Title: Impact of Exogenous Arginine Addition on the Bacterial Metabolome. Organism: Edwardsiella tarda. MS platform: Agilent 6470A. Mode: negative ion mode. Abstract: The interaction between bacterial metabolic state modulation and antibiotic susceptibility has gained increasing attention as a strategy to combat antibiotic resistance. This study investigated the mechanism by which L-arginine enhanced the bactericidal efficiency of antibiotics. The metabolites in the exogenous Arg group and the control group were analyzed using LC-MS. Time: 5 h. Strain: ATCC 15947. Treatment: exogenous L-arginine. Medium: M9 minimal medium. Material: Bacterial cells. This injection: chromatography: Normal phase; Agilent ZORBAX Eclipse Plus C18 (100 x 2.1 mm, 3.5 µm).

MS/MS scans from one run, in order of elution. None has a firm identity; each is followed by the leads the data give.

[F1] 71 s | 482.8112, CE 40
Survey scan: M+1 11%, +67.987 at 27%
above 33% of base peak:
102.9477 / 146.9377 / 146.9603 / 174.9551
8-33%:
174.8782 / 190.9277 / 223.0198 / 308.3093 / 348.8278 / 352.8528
Likely inorganic or metal-containing ion. Confidence 0.80.

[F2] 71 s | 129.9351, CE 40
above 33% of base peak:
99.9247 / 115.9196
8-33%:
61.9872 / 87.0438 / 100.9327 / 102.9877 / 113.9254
Likely inorganic or metal-containing ion. Confidence 0.80. The spectrum may be mixed.

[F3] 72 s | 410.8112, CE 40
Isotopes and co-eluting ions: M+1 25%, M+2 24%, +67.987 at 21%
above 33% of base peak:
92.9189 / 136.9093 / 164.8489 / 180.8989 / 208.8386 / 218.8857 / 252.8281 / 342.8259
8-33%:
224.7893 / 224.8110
Likely inorganic or metal-containing ion. Confidence 0.80.

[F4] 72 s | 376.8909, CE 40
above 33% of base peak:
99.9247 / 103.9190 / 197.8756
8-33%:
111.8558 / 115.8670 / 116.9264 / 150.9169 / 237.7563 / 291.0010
Likely inorganic or metal-containing ion. Confidence 0.65. The spectrum may be mixed.

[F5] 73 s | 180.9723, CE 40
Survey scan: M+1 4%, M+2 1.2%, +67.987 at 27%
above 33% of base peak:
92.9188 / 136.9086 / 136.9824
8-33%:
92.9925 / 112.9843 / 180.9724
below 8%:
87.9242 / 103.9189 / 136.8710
Likely inorganic or metal-containing ion. Confidence 0.80.

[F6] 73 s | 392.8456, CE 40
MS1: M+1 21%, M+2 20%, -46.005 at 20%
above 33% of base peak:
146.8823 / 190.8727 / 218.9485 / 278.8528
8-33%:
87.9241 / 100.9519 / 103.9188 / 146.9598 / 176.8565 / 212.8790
Likely inorganic or metal-containing ion. Confidence 0.80.

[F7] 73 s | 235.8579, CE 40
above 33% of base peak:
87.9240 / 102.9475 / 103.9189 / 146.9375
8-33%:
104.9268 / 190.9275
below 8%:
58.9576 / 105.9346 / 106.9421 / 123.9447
Likely inorganic or metal-containing ion. Confidence 0.80. The spectrum may be mixed.

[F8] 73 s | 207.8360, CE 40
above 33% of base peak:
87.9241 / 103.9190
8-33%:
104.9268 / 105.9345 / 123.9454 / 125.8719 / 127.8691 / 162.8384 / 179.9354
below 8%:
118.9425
Likely inorganic or metal-containing ion. Confidence 0.80. The spectrum may be mixed.

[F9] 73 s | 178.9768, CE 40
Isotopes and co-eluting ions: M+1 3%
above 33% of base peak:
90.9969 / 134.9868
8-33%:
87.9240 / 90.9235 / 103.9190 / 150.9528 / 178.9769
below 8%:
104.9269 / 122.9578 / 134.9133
Likely inorganic or metal-containing ion. Confidence 0.80.

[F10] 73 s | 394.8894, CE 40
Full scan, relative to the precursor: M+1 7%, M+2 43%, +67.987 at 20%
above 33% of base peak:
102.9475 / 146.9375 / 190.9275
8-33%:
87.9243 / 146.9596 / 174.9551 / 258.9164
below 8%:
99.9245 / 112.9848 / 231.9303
Likely inorganic or metal-containing ion. Confidence 0.80.

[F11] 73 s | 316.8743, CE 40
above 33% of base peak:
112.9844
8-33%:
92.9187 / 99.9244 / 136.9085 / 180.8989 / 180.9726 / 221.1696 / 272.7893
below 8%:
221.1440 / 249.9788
Likely inorganic or metal-containing ion. Confidence 0.80. The spectrum may be mixed.

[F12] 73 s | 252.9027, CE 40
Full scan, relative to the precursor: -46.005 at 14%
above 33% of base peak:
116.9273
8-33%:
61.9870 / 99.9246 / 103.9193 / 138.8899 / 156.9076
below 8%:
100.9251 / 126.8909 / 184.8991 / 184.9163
Likely inorganic or metal-containing ion. Confidence 0.80.

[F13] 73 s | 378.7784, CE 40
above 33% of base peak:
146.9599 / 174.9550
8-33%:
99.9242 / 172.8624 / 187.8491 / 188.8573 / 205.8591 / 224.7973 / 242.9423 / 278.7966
Likely inorganic or metal-containing ion. Confidence 0.80. The spectrum may be mixed.

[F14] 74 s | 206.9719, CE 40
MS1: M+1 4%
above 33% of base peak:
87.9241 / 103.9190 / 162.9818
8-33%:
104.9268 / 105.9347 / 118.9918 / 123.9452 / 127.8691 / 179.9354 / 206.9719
Likely inorganic or metal-containing ion. Confidence 0.80.

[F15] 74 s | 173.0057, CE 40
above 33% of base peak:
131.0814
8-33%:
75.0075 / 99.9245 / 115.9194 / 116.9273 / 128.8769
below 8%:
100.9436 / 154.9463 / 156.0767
Likely inorganic or metal-containing ion. Confidence 0.80. The spectrum may be mixed.

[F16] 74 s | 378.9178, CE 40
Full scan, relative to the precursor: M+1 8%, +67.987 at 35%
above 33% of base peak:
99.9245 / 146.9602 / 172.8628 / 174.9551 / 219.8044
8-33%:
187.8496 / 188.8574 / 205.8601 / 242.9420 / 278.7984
Likely inorganic or metal-containing ion. Confidence 0.80.

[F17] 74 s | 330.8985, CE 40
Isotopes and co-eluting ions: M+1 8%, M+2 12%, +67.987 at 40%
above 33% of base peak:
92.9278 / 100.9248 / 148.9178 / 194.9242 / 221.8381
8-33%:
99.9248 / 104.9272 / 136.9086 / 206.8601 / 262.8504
Likely inorganic or metal-containing ion. Confidence 0.80.

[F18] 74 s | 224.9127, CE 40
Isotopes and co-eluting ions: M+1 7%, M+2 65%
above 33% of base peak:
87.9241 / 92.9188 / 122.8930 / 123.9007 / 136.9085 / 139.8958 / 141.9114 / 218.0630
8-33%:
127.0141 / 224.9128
Likely inorganic or metal-containing ion. Confidence 0.80.

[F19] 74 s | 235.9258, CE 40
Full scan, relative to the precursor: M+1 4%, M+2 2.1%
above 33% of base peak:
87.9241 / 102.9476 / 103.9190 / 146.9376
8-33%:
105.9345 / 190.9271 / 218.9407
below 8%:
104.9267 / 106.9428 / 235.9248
Likely inorganic or metal-containing ion. Confidence 0.80.

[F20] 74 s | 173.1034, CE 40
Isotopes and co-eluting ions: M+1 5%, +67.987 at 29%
above 33% of base peak:
131.0816 [C5H11N2O2- (CH2N2 lost)]
8-33%:
75.0076 / 99.9246 / 115.9195 / 116.9274 / 128.8770 / 154.9464 / 173.1034 [C6H13N4O2- (precursor)]
below 8%:
100.9436 / 156.0768 [C6H10N3O2- (NH3 lost)]
[M-H]- of C6H14N4O2, probably Arginine, NC(N)=NCCCC(N)C(=O)O. This scan alone may not settle the call. Confidence 0.82.
Structure candidates for C6H14N4O2 [M-H]-, most likely first: Arginine, NC(N)=NCCCC(N)C(=O)O: 82%; not listed: 18%

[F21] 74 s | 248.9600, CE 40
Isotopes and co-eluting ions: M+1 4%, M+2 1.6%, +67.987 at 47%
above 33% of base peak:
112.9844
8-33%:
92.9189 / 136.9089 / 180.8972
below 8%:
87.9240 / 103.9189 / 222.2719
Likely inorganic or metal-containing ion. This scan alone may not settle the call. Confidence 0.78.

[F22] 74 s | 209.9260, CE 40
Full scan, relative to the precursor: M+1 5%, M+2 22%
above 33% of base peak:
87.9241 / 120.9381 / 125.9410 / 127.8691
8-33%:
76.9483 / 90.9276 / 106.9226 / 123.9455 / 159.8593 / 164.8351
Likely inorganic or metal-containing ion. Confidence 0.80.

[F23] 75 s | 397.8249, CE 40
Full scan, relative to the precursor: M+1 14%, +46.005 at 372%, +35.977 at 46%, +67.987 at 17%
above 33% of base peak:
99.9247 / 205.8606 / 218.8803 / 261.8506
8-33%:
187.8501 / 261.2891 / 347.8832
Likely inorganic or metal-containing ion. Confidence 0.80.

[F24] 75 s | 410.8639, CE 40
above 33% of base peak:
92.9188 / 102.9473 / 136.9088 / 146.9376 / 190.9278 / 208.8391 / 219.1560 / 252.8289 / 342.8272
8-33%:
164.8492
Likely inorganic or metal-containing ion. Confidence 0.65. The spectrum may be mixed.

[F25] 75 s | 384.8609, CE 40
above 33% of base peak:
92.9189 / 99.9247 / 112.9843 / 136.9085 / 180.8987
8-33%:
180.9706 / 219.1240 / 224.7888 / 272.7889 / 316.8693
Likely inorganic or metal-containing ion. Confidence 0.80. The spectrum may be mixed.

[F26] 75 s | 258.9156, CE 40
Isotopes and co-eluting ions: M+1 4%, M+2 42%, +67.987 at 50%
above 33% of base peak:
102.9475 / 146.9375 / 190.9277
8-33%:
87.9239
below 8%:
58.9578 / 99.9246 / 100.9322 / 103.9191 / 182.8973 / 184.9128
Likely inorganic or metal-containing ion. Confidence 0.80.

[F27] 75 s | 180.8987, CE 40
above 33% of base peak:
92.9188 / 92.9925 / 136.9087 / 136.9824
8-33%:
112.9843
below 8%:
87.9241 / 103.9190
Likely inorganic or metal-containing ion. Confidence 0.80. The spectrum may be mixed.

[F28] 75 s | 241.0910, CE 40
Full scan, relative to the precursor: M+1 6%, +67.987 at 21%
above 33% of base peak:
131.0814 [C5H11N2O2- (C2H3N2NaO2 lost)] / 150.9145 / 173.1035 [C6H13N4O2- (CHNaO2 lost)]
8-33%:
78.9577 / 168.9259 / 182.8949 / 184.9115 / 194.9046 / 212.9154 / 221.2613
Likely formula C6H14N4O2 ([M-H+HCOONa]-, ion C7H14N4NaO4-). This ion alone may not settle the call. Confidence 0.83.

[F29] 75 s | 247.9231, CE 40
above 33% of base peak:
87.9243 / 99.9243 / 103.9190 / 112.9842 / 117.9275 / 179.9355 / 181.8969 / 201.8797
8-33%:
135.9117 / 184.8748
Likely inorganic or metal-containing ion. Confidence 0.80.

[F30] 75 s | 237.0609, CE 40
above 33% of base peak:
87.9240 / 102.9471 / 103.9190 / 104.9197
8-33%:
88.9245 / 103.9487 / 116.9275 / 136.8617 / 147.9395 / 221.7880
Likely inorganic or metal-containing ion. Confidence 0.80. The spectrum may be mixed.

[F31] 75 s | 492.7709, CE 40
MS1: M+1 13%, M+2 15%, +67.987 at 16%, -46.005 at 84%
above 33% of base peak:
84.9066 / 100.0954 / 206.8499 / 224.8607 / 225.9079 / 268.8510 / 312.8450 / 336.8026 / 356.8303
Likely inorganic or metal-containing ion. Confidence 0.80.

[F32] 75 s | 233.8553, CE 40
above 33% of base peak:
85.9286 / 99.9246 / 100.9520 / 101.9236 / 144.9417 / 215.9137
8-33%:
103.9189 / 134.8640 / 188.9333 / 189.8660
Likely inorganic or metal-containing ion. Confidence 0.80. The spectrum may be mixed.

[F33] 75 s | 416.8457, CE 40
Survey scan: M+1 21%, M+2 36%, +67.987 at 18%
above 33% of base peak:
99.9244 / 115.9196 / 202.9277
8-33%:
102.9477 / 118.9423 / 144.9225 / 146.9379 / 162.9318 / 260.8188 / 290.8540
Likely inorganic or metal-containing ion. Confidence 0.80.

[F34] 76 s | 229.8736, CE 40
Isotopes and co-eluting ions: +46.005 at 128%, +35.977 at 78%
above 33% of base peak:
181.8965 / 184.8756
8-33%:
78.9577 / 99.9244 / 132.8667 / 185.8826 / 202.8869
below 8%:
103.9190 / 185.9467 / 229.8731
Likely inorganic or metal-containing ion. Confidence 0.80.
